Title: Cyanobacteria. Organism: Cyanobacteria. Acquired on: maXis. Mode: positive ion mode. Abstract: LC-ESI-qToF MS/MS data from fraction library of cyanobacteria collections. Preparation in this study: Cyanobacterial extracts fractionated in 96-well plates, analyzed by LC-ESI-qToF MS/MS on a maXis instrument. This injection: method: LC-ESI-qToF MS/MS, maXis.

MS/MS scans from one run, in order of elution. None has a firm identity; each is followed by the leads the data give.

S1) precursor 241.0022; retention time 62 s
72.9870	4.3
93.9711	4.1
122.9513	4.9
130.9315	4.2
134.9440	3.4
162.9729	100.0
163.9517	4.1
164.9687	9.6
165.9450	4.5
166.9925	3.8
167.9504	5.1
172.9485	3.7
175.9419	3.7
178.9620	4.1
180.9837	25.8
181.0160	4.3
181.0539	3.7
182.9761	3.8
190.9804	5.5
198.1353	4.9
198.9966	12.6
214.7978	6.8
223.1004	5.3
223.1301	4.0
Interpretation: Ion formula probably C8H11Cl2O4+. This scan alone may not settle the call. Estimated probability 0.60.
Peaks: 130.9315 CHCl2O3+; 162.9729 C6H5Cl2O+ loss of C2H6O3; 180.9837 C6H7Cl2O2+ loss of C2H4O2

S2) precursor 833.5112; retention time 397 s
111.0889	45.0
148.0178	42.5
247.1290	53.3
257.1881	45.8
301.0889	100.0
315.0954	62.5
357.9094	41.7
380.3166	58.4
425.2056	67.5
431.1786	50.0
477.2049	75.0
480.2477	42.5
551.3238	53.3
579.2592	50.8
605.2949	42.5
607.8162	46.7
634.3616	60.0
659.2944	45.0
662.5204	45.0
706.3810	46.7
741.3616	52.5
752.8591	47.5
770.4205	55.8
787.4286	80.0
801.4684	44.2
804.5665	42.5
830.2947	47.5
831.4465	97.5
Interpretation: Ion formula probably C48H72NaO10+. The selected precursor is its M+2 isotope peak. Estimated probability 0.74.

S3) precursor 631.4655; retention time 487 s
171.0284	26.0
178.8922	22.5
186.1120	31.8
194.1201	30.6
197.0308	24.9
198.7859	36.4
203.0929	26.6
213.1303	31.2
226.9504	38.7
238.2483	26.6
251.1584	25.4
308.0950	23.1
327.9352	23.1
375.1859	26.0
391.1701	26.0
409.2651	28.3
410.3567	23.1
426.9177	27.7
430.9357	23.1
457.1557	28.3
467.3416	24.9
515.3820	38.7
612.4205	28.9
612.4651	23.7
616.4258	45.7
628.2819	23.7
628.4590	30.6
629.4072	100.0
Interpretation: Ion formula probably C40H64NaO4+. This scan alone may not settle the call.

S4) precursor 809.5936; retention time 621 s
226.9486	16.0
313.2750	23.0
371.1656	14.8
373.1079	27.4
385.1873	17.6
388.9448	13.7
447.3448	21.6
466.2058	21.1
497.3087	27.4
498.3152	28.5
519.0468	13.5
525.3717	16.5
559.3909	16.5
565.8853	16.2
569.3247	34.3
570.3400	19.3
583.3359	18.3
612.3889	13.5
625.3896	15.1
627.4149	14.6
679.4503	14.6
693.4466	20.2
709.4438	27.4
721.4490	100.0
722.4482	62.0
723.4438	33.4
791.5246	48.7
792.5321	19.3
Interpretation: Ion formula probably C50H81O8+. Another ion of the same compound would help confirm this.

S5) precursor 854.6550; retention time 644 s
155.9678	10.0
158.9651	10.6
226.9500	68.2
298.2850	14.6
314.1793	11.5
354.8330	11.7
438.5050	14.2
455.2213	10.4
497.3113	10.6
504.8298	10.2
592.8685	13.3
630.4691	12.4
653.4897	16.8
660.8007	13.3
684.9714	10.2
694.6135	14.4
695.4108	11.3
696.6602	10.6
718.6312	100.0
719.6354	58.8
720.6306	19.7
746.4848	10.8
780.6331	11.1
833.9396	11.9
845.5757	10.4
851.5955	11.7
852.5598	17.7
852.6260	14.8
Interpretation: Ion formula probably C52H88NO8+. Another ion of the same compound would help confirm this. Estimated probability 0.90.
Peaks: 314.1793 C12H28NO8+; 438.5050 C30H64N+; 455.2213 C30H31O4+; 497.3113 C27H45O8+; 630.4691 C38H64NO6+; 694.6135 C46H80NO3+; 718.6312 C45H84NO5+; 719.6354 C49H83O3+

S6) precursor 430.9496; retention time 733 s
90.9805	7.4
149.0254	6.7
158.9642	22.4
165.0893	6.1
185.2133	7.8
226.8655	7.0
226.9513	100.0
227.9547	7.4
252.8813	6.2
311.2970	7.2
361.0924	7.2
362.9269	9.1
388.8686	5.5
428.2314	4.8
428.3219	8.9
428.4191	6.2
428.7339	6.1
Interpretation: Likely inorganic or metal-containing ion. Estimated probability 0.80.

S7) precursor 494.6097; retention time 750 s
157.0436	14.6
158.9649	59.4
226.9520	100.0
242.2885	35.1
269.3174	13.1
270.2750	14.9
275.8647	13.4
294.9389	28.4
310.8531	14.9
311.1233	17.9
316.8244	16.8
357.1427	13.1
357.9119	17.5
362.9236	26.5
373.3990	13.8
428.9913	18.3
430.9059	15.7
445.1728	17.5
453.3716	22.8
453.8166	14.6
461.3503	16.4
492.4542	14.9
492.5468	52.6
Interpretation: Likely inorganic or metal-containing ion. This scan alone may not settle the call. Estimated probability 0.74.
